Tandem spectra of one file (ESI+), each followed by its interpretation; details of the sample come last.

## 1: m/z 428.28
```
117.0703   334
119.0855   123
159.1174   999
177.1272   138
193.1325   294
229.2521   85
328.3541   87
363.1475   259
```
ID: Fragments with one fitting formula: 119.0855 C9H11+, 117.0703 C9H9+. No formula scored well. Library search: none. RT = 6.7 min

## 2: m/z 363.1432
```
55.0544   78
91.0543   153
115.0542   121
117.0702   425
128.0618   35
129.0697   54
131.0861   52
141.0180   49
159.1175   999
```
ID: Fragments with one fitting formula: 117.0702 C9H9+, 115.0542 C9H7+, 91.0543 C7H7+. Often a marker: 91.0543 (benzyl or tropylium); isomers are possible. No formula scored well. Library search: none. RT = 6.9 min

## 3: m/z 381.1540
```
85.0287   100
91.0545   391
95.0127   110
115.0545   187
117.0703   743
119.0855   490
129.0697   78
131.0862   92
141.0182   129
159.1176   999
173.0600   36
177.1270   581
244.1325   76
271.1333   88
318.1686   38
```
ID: Fragments with one fitting formula: 119.0855 C9H11+, 117.0703 C9H9+, 91.0545 C7H7+. Often a marker: 91.0545 (benzyl or tropylium); isomers are possible. No formula scored well. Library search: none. RT = 6.9 min

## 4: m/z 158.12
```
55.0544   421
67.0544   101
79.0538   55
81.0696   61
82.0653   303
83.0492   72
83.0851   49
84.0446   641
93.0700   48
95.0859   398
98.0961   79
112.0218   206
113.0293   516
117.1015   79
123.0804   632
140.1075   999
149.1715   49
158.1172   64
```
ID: No formula scored well. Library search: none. RT = 7.0 min

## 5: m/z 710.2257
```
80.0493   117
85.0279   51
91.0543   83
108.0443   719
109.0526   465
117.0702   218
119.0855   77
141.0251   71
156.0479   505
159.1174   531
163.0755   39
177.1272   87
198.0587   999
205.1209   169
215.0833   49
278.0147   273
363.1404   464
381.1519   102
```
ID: Fragments with one fitting formula: 117.0702 C9H9+, 108.0443 C6H6NO+, 80.0493 C5H6N+. No formula scored well. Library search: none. RT = 7.0 min

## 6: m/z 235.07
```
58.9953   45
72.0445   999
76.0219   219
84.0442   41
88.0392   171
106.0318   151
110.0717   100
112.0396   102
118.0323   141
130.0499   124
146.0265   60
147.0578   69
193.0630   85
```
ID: Fragments with one fitting formula: 130.0499 C5H8NO3+, 88.0392 C3H6NO2+, 72.0445 C3H6NO+. No formula scored well. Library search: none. RT = 7.0 min

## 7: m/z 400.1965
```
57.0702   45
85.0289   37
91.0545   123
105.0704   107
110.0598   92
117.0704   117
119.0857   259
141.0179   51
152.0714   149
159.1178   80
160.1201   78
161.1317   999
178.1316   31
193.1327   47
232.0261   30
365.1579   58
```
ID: Fragments with one fitting formula: 119.0857 C9H11+, 110.0598 C6H8NO+, 91.0545 C7H7+. No formula scored well. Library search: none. RT = 7.1 min

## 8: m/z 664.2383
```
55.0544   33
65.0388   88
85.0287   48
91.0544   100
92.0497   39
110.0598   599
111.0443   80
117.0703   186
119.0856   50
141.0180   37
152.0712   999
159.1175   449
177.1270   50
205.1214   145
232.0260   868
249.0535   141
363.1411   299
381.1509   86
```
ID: Fragments with one fitting formula: 117.0703 C9H9+, 110.0598 C6H8NO+, 91.0544 C7H7+. No formula scored well. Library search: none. RT = 7.1 min

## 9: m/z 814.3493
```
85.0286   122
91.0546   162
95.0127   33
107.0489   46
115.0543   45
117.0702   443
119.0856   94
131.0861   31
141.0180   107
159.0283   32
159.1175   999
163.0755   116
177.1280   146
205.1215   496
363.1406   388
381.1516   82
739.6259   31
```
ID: Fragments with one fitting formula: 117.0702 C9H9+, 91.0546 C7H7+, 85.0286 C4H5O2+. Often a marker: 91.0546 (benzyl or tropylium); isomers are possible. No formula scored well. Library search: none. RT = 7.1 min

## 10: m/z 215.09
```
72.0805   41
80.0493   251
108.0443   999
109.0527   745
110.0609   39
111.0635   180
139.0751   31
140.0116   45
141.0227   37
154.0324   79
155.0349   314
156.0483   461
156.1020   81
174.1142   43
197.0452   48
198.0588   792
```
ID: Fragments with one fitting formula: 108.0443 C6H6NO+, 80.0493 C5H6N+. No formula scored well. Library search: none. RT = 7.1 min

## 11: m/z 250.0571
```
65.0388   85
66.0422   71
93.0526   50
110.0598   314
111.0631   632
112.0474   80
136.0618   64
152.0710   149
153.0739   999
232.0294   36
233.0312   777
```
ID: The ion is C8H13N2O5S+. The selected precursor is its M+1 isotope peak. RT = 7.1 min

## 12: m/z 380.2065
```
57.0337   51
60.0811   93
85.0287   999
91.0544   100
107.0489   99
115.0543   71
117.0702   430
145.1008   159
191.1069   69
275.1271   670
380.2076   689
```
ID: Fragments with one fitting formula: 145.1008 C11H13+, 117.0702 C9H9+, 85.0287 C4H5O2+. Often a marker: 85.0287 (the acylcarnitine marker); isomers are possible. No formula scored well. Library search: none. RT = 7.3 min

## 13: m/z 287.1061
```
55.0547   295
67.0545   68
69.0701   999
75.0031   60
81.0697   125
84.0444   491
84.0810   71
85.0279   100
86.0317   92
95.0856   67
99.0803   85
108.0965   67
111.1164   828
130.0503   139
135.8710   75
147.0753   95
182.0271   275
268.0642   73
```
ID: Fragments with one fitting formula: 111.1164 C8H15+, 84.0444 C4H6NO+, 69.0701 C5H9+. Often a marker: 84.0444 (glutamate or glutamine fragment); isomers are possible. No formula scored well. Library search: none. RT = 7.4 min

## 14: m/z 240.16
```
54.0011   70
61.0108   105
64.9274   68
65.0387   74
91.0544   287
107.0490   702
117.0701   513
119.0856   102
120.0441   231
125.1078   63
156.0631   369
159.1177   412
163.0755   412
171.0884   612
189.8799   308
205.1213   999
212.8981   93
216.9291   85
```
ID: Fragments with one fitting formula: 119.0856 C9H11+, 107.0490 C7H7O+, 91.0544 C7H7+. Often a marker: 91.0544 (benzyl or tropylium); isomers are possible. No formula scored well. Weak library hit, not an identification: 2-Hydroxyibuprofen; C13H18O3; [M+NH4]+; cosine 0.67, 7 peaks. RT = 7.5 min

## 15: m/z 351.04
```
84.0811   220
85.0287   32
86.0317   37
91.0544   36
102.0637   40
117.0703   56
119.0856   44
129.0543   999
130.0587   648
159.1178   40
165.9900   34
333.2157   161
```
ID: Fragments with one fitting formula: 129.0543 C6H9O3+, 84.0811 C5H10N+. Often a marker: 84.0811 (lysine or pipecolate immonium); isomers are possible. No formula scored well. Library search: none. RT = 7.6 min

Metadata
Source: Homo sapiens
Mass spectrometer: Q Exactive
Study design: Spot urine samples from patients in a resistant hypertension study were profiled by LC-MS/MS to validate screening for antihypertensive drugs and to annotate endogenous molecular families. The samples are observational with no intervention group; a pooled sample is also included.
Extract: chloroform/methanol/water (1:3:1)
Material: urine
Method: pHILIC, Q Exactive, positive mode MS/MS
Smoking: NonSmoker
Clinical group: resistant hypertension patients
Data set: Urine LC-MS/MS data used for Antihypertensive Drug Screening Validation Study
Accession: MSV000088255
